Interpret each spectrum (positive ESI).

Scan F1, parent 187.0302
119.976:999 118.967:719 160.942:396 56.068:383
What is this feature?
Reads as inorganic or metal-containing ion. Estimated probability 0.65. The spectrum may be mixed. RT 10.0 min. Energy setting: 50.

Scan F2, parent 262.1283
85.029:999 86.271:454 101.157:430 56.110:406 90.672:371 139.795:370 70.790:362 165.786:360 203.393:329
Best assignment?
The ion is C11H20NO6+. A better scan would help confirm this. Much of the strong signal is not assigned to this ion. RT 10.0 min. Energy setting: 50.

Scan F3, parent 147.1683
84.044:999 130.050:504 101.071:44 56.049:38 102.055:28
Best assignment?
The ion is C7H20N3+. The selected precursor is its M+1 isotope peak. The spectrum may be mixed. RT 10.0 min. Energy setting: 50.

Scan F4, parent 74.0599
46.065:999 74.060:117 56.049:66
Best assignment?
Precursor loses CO to 46.065. Tentatively Dimethylformamide, CN(C)C=O (C3H7NO, [M+H]+). Estimated probability 0.53. RT 9.8 min. Energy setting: 50.
Candidates for C3H7NO [M+H]+, with the chance of each: Dimethylformamide, CN(C)C=O: 53%; N-Methylacetamide, CNC(C)=O: 13%; Aminoacetone, CC(=O)CN: 4%; Propanamide, CCC(N)=O: 3%; not listed: 27%

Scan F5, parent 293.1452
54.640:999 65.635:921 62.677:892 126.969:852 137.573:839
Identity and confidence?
Tentative composition C10H21N4O6+. Another ion of the same compound would help confirm this. Much of the strong signal is not assigned to this ion. The spectrum may be mixed. RT 10.1 min. Energy setting: 50.

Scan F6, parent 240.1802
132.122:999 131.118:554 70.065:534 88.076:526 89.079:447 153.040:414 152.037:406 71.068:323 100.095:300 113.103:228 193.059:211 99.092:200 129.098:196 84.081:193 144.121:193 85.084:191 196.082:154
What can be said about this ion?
Small ions: 131.118 C6H15N2O+, 99.092 C5H11N2+. The spectrum may be mixed. RT 9.9 min. Energy setting: 50.

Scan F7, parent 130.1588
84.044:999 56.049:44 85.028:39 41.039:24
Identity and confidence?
Tentative composition C8H20N+. Much of the strong signal is not assigned to this ion. The spectrum may be mixed. RT 10.0 min. Energy setting: 50.

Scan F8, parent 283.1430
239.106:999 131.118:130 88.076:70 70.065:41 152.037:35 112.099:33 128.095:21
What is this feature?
Small ions: 131.118 C6H15N2O+, 88.076 C4H10NO+. Ranked ion formulas (unconfirmed): C17H19N2O2+ 0.24; C9H23N4O4S+ 0.10. RT 9.8 min. Energy setting: 50.

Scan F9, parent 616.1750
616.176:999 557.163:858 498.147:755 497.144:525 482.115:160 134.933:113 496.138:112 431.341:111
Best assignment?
Ranked ion formulas (unconfirmed): C35H29F3NO4S+ 0.26. RT 9.8 min. Energy setting: 50.

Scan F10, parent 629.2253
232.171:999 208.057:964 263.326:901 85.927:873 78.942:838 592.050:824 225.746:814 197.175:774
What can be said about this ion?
Tentative composition C36H34N2NaO7+. Another ion of the same compound would help confirm this. Much of the strong signal is not assigned to this ion. RT 9.8 min. Energy setting: 50.

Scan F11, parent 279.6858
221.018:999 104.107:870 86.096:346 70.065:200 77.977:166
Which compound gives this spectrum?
Small ions: 70.065 C4H8N+. Commonly read as 70.065 (proline immonium), though other structures fit. The spectrum may be mixed. RT 10.2 min. Energy setting: 50.

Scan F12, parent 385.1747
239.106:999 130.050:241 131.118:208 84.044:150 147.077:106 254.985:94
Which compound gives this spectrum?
Small ions: 130.050 C5H8NO3+, 84.044 C4H6NO+. Ranked ion formulas (unconfirmed): C21H25N2O5+ 0.22. RT 10.0 min. Energy setting: 50.

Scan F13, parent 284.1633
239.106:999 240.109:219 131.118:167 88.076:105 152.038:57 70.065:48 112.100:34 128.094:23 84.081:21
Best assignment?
Precursor loses C2H7N to 239.106. Small ions: 131.118 C6H15N2O+, 88.076 C4H10NO+. Ranked ion formulas (unconfirmed): C10H26N3O4S+ 0.70; C18H22NO2+ 0.23. The first would be C10H25N3O4S as [M+H]+. RT 9.8 min. Energy setting: 50.

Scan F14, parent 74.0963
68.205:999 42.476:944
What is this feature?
The ion is C4H12N+. A better scan would help confirm this. Much of the strong signal is not assigned to this ion. RT 9.8 min. Energy setting: 50.

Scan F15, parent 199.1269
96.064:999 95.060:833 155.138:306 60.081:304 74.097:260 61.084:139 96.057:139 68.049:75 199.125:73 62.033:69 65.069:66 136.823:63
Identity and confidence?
Precursor loses CO2 to 155.138. The ion is C9H16N3O2+. Likely class: Carboxylic acids and derivatives. The selected precursor is its M+1 isotope peak. Estimated probability 0.98. RT 9.8 min. Energy setting: 50.

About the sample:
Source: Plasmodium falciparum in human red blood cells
Instrument: Thermo Orbitrap Exploris 240
Sample: dose: 41 µM; health: infected; material: red blood cells; strain: PfD7-GFP; time: 12 h; chromatography: HILIC; Atlantis Premier BEH Z-HILIC (100 x 2.1mm, 1.7um)
Project: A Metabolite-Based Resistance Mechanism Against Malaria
